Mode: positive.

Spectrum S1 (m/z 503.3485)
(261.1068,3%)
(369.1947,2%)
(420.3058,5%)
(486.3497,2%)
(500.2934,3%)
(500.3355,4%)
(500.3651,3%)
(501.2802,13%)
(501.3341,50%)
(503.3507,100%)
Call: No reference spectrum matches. Tentative formulas, best first: C26H51N2O5S+, score 0.09. RT = 5.9 min

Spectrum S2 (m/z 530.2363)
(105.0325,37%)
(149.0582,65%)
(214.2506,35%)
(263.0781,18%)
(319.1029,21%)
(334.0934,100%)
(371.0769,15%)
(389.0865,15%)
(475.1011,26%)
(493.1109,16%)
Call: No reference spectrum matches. Tentative formulas, best first: C28H36NO9+, score 0.18. RT = 6.0 min

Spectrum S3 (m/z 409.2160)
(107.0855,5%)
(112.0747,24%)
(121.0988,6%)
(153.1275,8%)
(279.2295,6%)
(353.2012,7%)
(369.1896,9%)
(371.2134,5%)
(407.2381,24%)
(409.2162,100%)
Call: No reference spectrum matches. No formula scored well. RT = 5.8 min

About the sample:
Species: Homo sapiens
Instrument: impact
Sample metadata: method: C18 RP-UHPLC, positive mode, Bruker Maxis Impact; material: Urine
Dataset: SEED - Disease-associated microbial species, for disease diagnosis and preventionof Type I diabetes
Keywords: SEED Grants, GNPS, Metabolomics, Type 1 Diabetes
